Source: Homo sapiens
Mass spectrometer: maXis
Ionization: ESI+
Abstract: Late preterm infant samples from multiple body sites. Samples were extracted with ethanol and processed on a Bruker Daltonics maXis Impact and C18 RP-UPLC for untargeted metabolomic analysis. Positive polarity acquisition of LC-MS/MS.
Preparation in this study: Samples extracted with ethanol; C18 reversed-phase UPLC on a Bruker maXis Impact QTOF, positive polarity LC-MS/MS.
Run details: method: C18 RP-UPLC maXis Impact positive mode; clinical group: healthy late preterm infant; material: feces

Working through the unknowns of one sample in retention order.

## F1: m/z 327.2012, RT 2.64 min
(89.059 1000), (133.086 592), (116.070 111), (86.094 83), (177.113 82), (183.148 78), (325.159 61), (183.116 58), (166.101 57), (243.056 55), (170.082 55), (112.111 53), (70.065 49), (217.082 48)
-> Likely formula C18H30O3S ([M+H]+, ion C18H31O3S+). This scan alone may not settle the call.

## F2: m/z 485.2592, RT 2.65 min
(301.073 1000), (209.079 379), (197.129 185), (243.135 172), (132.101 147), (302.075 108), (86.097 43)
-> Ion formula probably C22H37N4O8+. This scan alone may not settle the call. Some main peaks are unassigned, so the spectrum may be mixed.

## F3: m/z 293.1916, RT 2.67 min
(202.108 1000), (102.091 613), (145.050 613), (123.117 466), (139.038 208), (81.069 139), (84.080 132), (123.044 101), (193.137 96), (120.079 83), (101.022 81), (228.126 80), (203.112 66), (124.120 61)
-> Low-mass fragments fit 84.080 C5H10N+. Formula: undetermined. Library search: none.

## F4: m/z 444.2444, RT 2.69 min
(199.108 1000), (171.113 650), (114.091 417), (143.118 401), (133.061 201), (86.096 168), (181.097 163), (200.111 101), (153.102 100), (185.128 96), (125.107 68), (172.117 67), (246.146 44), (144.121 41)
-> Assigned ions: 199.108 C9H15N2O3+, 171.113 C8H15N2O2+. Likely formula C19H33N5O7 ([M+H]+, ion C19H34N5O7+).

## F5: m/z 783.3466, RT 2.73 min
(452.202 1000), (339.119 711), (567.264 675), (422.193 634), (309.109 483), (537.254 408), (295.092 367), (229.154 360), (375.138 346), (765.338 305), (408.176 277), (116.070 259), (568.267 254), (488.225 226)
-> Mass differences fit H2O to 765.338. Low-mass fragments fit 116.070 C5H10NO2+. Formula: undetermined. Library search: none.

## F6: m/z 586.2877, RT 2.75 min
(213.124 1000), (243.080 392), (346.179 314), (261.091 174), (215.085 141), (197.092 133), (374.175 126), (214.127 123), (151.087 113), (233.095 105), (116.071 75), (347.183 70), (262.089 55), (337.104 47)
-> Likely formula C26H43N5O8S ([M+H]+, ion C26H44N5O8S+). This scan alone may not settle the call.

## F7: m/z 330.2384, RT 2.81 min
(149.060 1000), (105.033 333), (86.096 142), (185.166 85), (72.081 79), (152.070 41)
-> Low-mass fragments fit 86.096 C5H12N+, 72.081 C4H10N+. Formula: undetermined. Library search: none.

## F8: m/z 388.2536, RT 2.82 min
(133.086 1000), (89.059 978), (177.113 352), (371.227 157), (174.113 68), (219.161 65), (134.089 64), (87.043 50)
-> Mass differences fit NH3 to 371.227. Likely Octaethylene glycol, OCCOCCOCCOCCOCCOCCOCCOCCO (C16H34O9, [M+NH4]+). Likely class: Organooxygen compounds.
Possible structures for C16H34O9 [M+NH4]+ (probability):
  Octaethylene glycol, OCCOCCOCCOCCOCCOCCOCCOCCO, p=87%
  something else, p=13%

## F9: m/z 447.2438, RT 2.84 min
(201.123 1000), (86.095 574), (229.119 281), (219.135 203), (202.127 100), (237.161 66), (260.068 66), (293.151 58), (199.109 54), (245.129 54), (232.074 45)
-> Fragment formulas: 229.119 C10H17N2O4+, 201.123 C9H17N2O3+, 86.095 C5H12N+. Tentatively Asp-Leu-Leu-Ser, CC(C)CC(NC(=O)C(N)CC(=O)O)C(=O)NC(CC(C)C)C(=O)NC(CO)C(=O)O or a related isomer (C19H34N4O8, [M+H]+).

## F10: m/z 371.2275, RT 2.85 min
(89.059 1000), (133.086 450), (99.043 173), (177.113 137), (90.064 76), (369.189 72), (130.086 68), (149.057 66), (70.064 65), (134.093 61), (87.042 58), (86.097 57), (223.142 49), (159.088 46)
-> Main product ions: 133.086 C6H13O3+, 99.043 C5H7O2+, 89.059 C4H9O2+. Likely Octaethylene glycol, OCCOCCOCCOCCOCCOCCOCCOCCO (C16H34O9, [M+H]+).
Possible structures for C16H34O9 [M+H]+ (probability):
  Octaethylene glycol, OCCOCCOCCOCCOCCOCCOCCOCCO, p=88%
  something else, p=12%

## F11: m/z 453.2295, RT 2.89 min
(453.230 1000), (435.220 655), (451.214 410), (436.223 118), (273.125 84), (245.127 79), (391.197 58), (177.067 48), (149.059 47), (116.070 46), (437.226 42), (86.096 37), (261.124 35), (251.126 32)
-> Mass differences fit H2O to 435.220. Ion formula probably C19H34N4NaO7+. This ion alone may not settle the call.

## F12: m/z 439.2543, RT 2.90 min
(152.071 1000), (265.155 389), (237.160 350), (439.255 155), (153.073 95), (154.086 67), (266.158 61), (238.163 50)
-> Candidate ion formulas, none certain: C21H35N4O6+ 0.11. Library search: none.

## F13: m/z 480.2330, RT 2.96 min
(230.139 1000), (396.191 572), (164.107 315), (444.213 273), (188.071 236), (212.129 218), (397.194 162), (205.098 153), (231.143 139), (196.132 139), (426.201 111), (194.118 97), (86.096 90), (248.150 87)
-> Mass differences fit 2 H2O to 444.213, 3 H2O to 426.201. Likely formula C23H33N3O8 ([M+H]+, ion C23H34N3O8+). This scan alone may not settle the call.
Possible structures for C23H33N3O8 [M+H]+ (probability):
  CC(C)CC(NCC(=O)C(O)C(O)C(O)CO)C(=O)NC(Cc1c[nH]c2ccccc12)C(=O)O (in silico), p=12%
  CCC(C)C(NCC(=O)C(O)C(O)C(O)CO)C(=O)NC(Cc1c[nH]c2ccccc12)C(=O)O (in silico), p=4%
  something else, p=84%

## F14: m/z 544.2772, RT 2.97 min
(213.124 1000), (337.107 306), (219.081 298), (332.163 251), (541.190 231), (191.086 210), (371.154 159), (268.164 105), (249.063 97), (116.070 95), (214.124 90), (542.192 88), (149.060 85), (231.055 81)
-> Low-mass fragments fit 116.070 C5H10NO2+. Formula: undetermined. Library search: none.

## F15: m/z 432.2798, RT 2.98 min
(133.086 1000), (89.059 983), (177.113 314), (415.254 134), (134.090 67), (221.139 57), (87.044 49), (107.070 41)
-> Mass differences fit NH3 to 415.254. Fragments: 415.254 C18H39O10+, 177.113 C8H17O4+, 133.086 C6H13O3+, 89.059 C4H9O2+. Likely Nonaethylene glycol, OCCOCCOCCOCCOCCOCCOCCOCCOCCO (C18H38O10, [M+NH4]+).
Possible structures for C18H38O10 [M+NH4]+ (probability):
  Nonaethylene glycol, OCCOCCOCCOCCOCCOCCOCCOCCOCCO, p=87%
  something else, p=13%

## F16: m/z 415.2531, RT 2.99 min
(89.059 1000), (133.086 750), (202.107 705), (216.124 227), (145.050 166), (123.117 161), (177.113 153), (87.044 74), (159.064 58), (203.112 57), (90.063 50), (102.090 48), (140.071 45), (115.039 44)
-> Fragment formulas: 145.050 C6H9O4+, 133.086 C6H13O3+, 123.117 C9H15+, 89.059 C4H9O2+. [M+H]+ of C18H38O10; best candidate, uncertain: Nonaethylene glycol, OCCOCCOCCOCCOCCOCCOCCOCCOCCO.
Possible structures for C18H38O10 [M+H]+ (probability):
  Nonaethylene glycol, OCCOCCOCCOCCOCCOCCOCCOCCOCCO, p=67%
  something else, p=33%

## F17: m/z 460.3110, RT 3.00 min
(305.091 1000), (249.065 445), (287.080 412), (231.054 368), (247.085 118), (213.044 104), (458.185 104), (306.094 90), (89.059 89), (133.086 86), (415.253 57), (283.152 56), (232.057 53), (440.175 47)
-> Ion formula probably C20H46NO10+. This scan alone may not settle the call. Some main peaks are unassigned, so the spectrum may be mixed.

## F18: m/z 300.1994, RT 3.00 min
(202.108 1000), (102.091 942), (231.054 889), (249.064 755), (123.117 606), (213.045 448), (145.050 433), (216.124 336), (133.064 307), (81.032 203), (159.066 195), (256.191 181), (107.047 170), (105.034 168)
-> Ion formula probably C19H26NO2+. The call may need more than this one scan. Some main peaks are unassigned, so the spectrum may be mixed.

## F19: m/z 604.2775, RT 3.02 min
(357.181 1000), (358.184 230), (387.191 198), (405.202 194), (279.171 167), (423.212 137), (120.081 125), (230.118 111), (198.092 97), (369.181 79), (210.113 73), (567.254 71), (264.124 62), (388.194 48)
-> Candidate ion formulas, none certain: C31H42NO11+ 0.64. If right, neutral C31H41NO11, [M+H]+. Under C31H42NO11+: assigned ions: 405.202 C26H29O4+, 230.118 C14H16NO2+, 198.092 C13H12NO+, 120.081 C8H10N+. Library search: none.

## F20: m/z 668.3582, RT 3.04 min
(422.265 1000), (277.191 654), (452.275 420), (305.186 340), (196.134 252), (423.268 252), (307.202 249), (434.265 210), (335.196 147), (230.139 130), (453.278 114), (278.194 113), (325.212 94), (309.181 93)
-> Candidate ion formulas, none certain: C36H50N3O9+ 0.09. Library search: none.

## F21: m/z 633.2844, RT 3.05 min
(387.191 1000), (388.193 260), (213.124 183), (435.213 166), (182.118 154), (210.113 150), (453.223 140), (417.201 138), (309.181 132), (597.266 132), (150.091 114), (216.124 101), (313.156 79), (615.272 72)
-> Mass differences fit 2 H2O to 597.266, C6H12O6 to 453.223, C12H20O10 to 309.181. Candidate ion formulas, none certain: C35H41N2O9+ 0.11; C28H45N2O14+ 0.08. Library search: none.

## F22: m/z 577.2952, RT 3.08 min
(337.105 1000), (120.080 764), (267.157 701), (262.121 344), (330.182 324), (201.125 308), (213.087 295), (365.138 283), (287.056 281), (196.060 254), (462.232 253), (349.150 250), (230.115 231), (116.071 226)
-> Fragments: 337.105 C15H17N2O7+, 330.182 C18H24N3O3+, 120.080 C8H10N+. Likely formula C27H40N6O8 ([M+H]+, ion C27H41N6O8+).
Possible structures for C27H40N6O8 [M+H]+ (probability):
  CC(C)CC(N)C(=O)NC(CO)C(=O)NC(Cc1ccccc1)C(=O)NC(CC(N)=O)C(=O)N1CCCC1C(=O)O (in silico), p=12%
  something else, p=88%

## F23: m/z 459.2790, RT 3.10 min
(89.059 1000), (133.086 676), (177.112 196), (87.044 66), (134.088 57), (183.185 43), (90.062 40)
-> Fragment formulas: 177.112 C8H17O4+, 133.086 C6H13O3+, 89.059 C4H9O2+, 87.044 C4H7O2+. Likely decaethylene glycol, OCCOCCOCCOCCOCCOCCOCCOCCOCCOCCO (C20H42O11, [M+H]+). Likely class: Organooxygen compounds.
Possible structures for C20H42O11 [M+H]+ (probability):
  decaethylene glycol, OCCOCCOCCOCCOCCOCCOCCOCCOCCOCCO, p=88%
  something else, p=12%

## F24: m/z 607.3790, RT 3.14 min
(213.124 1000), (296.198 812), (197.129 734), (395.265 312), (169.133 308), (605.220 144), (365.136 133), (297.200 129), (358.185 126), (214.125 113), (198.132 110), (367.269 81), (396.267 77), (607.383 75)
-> Assigned ions: 296.198 C15H26N3O3+, 213.124 C10H17N2O3+, 197.129 C10H17N2O2+. Tentatively CC(C)C(NC(=O)C1CCCN1)C(=O)NC(C(=O)NC(C(=O)N1CCCC1C(=O)N1CCCC1C(=O)O)C(C)C)C(C)C or a related isomer (C30H50N6O7, [M+H]+).
Possible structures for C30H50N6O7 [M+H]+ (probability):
  CC(C)C(NC(=O)C1CCCN1)C(=O)NC(C(=O)NC(C(=O)N1CCCC1C(=O)N1CCCC1C(=O)O)C(C)C)C(C)C, p=62%
  CC(C)C(N)C(=O)N1CCCC1C(=O)NC(C(=O)NC(C(=O)N1CCCC1C(=O)N1CCCC1C(=O)O)C(C)C)C(C)C (in silico), p=4%
  something else, p=34%

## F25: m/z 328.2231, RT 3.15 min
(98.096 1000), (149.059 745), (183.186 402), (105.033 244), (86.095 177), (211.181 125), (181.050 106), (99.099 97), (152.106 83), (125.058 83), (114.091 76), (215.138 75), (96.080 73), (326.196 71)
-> Likely formula C16H29N3O4 ([M+H]+, ion C16H30N3O4+). This scan alone may not settle the call.
Possible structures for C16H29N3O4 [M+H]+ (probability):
  Ile-Pro-Val, CCC(C)C(N)C(=O)N1CCCC1C(=O)NC(C(=O)O)C(C)C, p=9%
  Leu-Pro-Val, CC(C)CC(N)C(=O)N1CCCC1C(=O)NC(C(=O)O)C(C)C, p=3%
  Diprotin B, CC(C)CC(NC(=O)C1CCCN1C(=O)C(N)C(C)C)C(=O)O, p=3%
  something else, p=85%

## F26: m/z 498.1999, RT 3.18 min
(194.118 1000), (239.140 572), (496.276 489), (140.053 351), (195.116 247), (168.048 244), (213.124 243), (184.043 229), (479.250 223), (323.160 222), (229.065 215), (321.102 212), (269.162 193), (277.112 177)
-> Formula: undetermined. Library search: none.

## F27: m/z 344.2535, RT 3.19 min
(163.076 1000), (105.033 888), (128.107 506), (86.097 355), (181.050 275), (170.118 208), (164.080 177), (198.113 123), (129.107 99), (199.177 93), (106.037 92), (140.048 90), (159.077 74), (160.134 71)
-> Likely formula C17H33N3O4 ([M+H]+, ion C17H34N3O4+). This scan alone may not settle the call.
Possible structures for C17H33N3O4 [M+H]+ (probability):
  Leu-Leu-Val, CC(C)CC(N)C(=O)NC(CC(C)C)C(=O)NC(C(=O)O)C(C)C, p=5%
  Ile-Leu-Val, CCC(C)C(N)C(=O)NC(CC(C)C)C(=O)NC(C(=O)O)C(C)C, p=3%
  Leu-Ile-Val, CCC(C)C(NC(=O)C(N)CC(C)C)C(=O)NC(C(=O)O)C(C)C, p=3%
  something else, p=89%

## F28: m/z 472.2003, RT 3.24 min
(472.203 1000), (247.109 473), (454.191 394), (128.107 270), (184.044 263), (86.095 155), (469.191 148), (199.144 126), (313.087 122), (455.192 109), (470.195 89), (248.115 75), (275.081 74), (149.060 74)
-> Mass differences fit H2O to 454.191. Low-mass fragments fit 86.095 C5H12N+. Formula: undetermined. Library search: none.

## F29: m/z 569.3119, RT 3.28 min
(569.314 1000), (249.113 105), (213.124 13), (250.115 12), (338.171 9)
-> [M+Na]+ of C24H50O13; best candidate, uncertain: dodecaethylene glycol, OCCOCCOCCOCCOCCOCCOCCOCCOCCOCCOCCOCCO. This ion alone may not settle the call.
